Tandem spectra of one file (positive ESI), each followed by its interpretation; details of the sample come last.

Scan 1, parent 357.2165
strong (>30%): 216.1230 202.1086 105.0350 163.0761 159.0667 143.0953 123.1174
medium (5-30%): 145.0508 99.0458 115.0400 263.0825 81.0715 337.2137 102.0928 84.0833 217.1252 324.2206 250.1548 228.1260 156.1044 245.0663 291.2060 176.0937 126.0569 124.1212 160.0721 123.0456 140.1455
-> Neutral losses: HF to 337.2137. Fragments with one fitting formula: 140.1455 C9H18N+, 81.0715 C6H9+. Observed at 211 s.

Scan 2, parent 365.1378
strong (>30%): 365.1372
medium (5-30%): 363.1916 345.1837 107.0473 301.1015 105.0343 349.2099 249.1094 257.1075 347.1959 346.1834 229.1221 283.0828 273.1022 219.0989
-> Ion formula probably C20H22NaO5+. A better scan would help confirm this. Observed at 218 s.

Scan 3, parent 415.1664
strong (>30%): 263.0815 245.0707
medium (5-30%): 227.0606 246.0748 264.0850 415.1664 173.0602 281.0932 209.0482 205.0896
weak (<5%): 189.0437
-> Ion formula probably C30H23O2+. Possibly formed in the source. Much of the strong signal is not assigned to this ion. Observed at 212 s.

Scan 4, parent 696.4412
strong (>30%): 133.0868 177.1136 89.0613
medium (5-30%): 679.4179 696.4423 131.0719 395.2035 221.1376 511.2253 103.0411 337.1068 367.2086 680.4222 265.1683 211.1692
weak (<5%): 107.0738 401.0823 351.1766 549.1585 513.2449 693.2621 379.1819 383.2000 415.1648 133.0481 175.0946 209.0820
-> Likely HO-PEG15-OH, OCCOCCOCCOCCOCCOCCOCCOCCOCCOCCOCCOCCOCCOCCOCCO (C30H62O16, [M+NH4]+). A better scan would help confirm this. Confidence 0.76. Observed at 214 s.
Chance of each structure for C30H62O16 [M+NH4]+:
HO-PEG15-OH, OCCOCCOCCOCCOCCOCCOCCOCCOCCOCCOCCOCCOCCOCCOCCO (76%)
other (24%)
Assigned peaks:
696.4423 C30H66NO16+ (precursor)
679.4179 C30H63O16+ (NH3 lost)
511.2253 C18H39O16+
351.1766 C26H23O+
221.1376 C10H21O5+ (piece *CCOCCOCCOCCOCCO)
211.1692 C13H23O2+
209.0820 C11H13O4+
177.1136 C8H17O4+ (piece *CCOCCOCCOCCO)
133.0868 C6H13O3+ (piece *CCOCCOCCO)
133.0481 C5H9O4+
131.0719 C6H11O3+
103.0411 C4H7O3+
89.0613 C4H9O2+ (piece *CCOCCO)

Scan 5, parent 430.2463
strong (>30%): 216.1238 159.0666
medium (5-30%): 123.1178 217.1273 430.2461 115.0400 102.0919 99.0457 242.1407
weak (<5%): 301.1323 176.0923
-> Likely COC(=O)CCC(=O)OCCN1C(C)(C)CC(OC(=O)CCC(=O)OC)CC1(C)C (C21H35NO8, [M+H]+). Confidence 0.78. Observed at 206 s.
Chance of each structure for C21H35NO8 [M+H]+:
COC(=O)CCC(=O)OCCN1C(C)(C)CC(OC(=O)CCC(=O)OC)CC1(C)C (78%)
other (22%)
Assigned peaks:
430.2461 C21H36NO8+ (precursor)
301.1323 C14H21O7+
242.1407 C12H20NO4+
216.1238 C10H18NO4+
176.0923 C7H14NO4+
159.0666 C7H11O4+ (piece *CCOC(=O)CCC(=O)OC)
123.1178 C9H15+
115.0400 C5H7O3+ (piece *C(=O)CCC(=O)OC)
102.0919 C5H12NO+
99.0457 C5H7O2+

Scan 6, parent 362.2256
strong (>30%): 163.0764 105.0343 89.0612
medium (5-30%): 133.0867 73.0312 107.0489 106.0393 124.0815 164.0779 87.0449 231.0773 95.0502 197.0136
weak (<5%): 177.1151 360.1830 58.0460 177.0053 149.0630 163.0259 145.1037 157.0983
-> Fragments with one fitting formula: 89.0612 C4H9O2+, 87.0449 C4H7O2+. Observed at 217 s.

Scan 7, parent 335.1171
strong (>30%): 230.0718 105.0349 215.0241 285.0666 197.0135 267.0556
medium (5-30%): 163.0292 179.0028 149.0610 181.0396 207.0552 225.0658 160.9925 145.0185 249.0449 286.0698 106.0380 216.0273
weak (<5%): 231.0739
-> Reads as metal adduct ion. Confidence 0.66. Observed at 223 s.

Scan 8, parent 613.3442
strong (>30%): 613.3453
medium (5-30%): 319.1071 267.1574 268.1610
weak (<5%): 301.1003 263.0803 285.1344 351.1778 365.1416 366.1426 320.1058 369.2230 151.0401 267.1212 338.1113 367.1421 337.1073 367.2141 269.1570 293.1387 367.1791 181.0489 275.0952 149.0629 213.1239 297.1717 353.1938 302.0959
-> Ion formula probably C26H54NaO14+. This ion alone may not settle the call. Observed at 206 s.

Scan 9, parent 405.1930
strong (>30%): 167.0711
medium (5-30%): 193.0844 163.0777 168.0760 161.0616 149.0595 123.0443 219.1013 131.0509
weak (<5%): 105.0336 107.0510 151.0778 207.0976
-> C22H29O7+; most likely C22H28O7 as [M+H]+. No structure assigned. Confidence 0.72. Observed at 208 s.
Chance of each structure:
COc1cc(CCC(=O)CC(O)CCc2cc(OC)c(O)c(OC)c2)ccc1O as [M+H]+ (30%)
COc1cc(CCC2CC(O)CC(c3cc(OC)c(O)c(OC)c3)O2)ccc1O as [M+H]+ (9%)
5,5'-Dimethoxysecoisolariciresinol, COc1cc(CC(CO)C(CO)Cc2cc(OC)c(O)c(OC)c2)cc(OC)c1O as [M+H-H2O]+ (4%)
other (57%)
Assigned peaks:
219.1013 C13H15O3+
193.0844 C11H13O3+
167.0711 C9H11O3+
163.0777 C10H11O2+
161.0616 C10H9O2+
151.0778 C9H11O2+
149.0595 C9H9O2+
131.0509 C9H7O+
123.0443 C7H7O2+
107.0510 C7H7O+
105.0336 C7H5O+

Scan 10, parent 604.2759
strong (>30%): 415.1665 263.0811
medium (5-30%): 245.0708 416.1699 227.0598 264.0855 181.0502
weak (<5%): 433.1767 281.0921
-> C30H39N5NaO7+; most likely C30H39N5O7 as [M+Na]+. No structure assigned. This ion alone may not settle the call. Confidence 0.76. Observed at 213 s.

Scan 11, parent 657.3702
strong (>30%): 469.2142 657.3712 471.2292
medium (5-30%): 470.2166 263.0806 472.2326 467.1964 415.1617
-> Ion formula probably C28H58NaO15+. This ion alone may not settle the call. Observed at 211 s.

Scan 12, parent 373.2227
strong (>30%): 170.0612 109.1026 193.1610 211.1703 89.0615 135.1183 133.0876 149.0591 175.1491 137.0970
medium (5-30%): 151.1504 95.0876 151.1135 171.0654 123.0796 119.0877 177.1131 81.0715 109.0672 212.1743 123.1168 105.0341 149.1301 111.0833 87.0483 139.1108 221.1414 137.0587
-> C19H33O7+; most likely C19H32O7 as [M+H]+. No structure assigned. Confidence 0.92. Observed at 216 s.
Assigned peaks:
221.1414 C10H21O5+
211.1703 C13H23O2+
193.1610 C13H21O+
177.1131 C8H17O4+
175.1491 C13H19+
151.1504 C11H19+
151.1135 C10H15O+
149.0591 C9H9O2+
139.1108 C9H15O+
137.0970 C9H13O+
137.0587 C8H9O2+
135.1183 C10H15+
133.0876 C6H13O3+
123.1168 C9H15+
123.0796 C8H11O+
119.0877 C9H11+
109.1026 C8H13+
105.0341 C7H5O+
95.0876 C7H11+
89.0615 C4H9O2+
81.0715 C6H9+

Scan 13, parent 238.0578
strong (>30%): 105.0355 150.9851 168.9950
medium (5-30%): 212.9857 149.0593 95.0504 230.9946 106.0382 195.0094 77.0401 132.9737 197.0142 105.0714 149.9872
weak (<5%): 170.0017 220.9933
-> Probably not a sample metabolite as such: iron adduct ion, FeC7H20NO2S+. Confidence 0.82. Observed at 225 s.

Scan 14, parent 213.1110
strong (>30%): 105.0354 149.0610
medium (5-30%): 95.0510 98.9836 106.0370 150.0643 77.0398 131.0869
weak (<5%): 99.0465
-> Ion formula probably C11H17O4+. A better scan would help confirm this. Confidence 0.63. Observed at 220 s.
Assigned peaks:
149.0610 C9H9O2+ (C2H8O2 lost)
131.0869 C10H11+ (CH6O4 lost)
105.0354 C7H5O+
95.0510 C6H7O+
77.0398 C6H5+

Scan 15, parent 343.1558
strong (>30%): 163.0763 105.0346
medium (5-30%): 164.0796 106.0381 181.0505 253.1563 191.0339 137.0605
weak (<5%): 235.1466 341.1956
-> Tentatively Di(propylene glycol) dibenzoate, CC(COCC(C)OC(=O)c1ccccc1)OC(=O)c1ccccc1 (C20H22O5, [M+H]+). Confidence 0.58. Observed at 208 s.
Chance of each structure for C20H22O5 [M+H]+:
Di(propylene glycol) dibenzoate, CC(COCC(C)OC(=O)c1ccccc1)OC(=O)c1ccccc1 (58%)
2-(2-benzoyloxypropoxy)propyl benzoate, CC(COC(=O)c1ccccc1)OCC(C)OC(=O)c1ccccc1 (11%)
3-(3-benzoyloxypropoxy)propyl benzoate, O=C(OCCCOCCCOC(=O)c1ccccc1)c1ccccc1 (10%)
2-(1-benzoyloxypropan-2-yloxy)propyl benzoate, CC(COC(=O)c1ccccc1)OC(C)COC(=O)c1ccccc1 (9%)
other (12%)
Assigned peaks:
235.1466 C18H19+
191.0339 C10H7O4+
181.0505 C9H9O4+
163.0763 C10H11O2+
137.0605 C8H9O2+
105.0346 C7H5O+

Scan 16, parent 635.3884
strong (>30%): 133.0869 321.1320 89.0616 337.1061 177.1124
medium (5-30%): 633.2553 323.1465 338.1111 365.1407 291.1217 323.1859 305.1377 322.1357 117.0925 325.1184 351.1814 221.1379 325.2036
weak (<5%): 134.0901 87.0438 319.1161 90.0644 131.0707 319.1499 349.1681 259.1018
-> Likely HO-PEG14-OH, OCCOCCOCCOCCOCCOCCOCCOCCOCCOCCOCCOCCOCCOCCO (C28H58O15, [M+H]+). Confidence 0.78. Observed at 209 s.
Chance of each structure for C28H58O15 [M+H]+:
HO-PEG14-OH, OCCOCCOCCOCCOCCOCCOCCOCCOCCOCCOCCOCCOCCOCCO (78%)
other (22%)
Assigned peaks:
349.1681 C19H25O6+
325.2036 C18H29O5+
323.1859 C18H27O5+
305.1377 C17H21O5+
291.1217 C16H19O5+
259.1018 C8H19O9+
221.1379 C10H21O5+ (piece *CCOCCOCCOCCOCCO)
177.1124 C8H17O4+ (piece *CCOCCOCCOCCO)
133.0869 C6H13O3+ (piece *CCOCCOCCO)
131.0707 C6H11O3+
117.0925 C6H13O2+
89.0616 C4H9O2+ (piece *CCOCCO)
87.0438 C4H7O2+

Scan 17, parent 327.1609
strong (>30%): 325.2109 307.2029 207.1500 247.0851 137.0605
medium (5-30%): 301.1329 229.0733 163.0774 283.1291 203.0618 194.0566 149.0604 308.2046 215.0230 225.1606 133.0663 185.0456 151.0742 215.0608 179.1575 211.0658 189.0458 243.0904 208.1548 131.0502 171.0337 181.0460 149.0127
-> Composition C20H23O4+; not identified further. A better scan would help confirm this. Much of the strong signal is not assigned to this ion. Observed at 207 s.

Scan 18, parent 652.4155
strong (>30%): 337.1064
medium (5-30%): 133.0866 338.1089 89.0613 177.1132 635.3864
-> Ion formula probably C28H62NO15+. Observed at 209 s.

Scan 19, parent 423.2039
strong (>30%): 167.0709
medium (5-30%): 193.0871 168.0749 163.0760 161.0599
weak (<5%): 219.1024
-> Tentatively 5,5'-Dimethoxysecoisolariciresinol, COc1cc(CC(CO)C(CO)Cc2cc(OC)c(O)c(OC)c2)cc(OC)c1O (C22H30O8, [M+H]+). Confidence 0.54. Observed at 210 s.
Chance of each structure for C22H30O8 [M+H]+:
5,5'-Dimethoxysecoisolariciresinol, COc1cc(CC(CO)C(CO)Cc2cc(OC)c(O)c(OC)c2)cc(OC)c1O (54%)
COc1cc(CC(O)C(O)CC(O)CCc2cc(OC)c(O)c(OC)c2)ccc1O (4%)
other (42%)
Assigned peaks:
219.1024 C13H15O3+
193.0871 C11H13O3+
167.0709 C9H11O3+
163.0760 C10H11O2+
161.0599 C10H9O2+

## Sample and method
Source: Homo sapiens
MS platform: maXis
Preparation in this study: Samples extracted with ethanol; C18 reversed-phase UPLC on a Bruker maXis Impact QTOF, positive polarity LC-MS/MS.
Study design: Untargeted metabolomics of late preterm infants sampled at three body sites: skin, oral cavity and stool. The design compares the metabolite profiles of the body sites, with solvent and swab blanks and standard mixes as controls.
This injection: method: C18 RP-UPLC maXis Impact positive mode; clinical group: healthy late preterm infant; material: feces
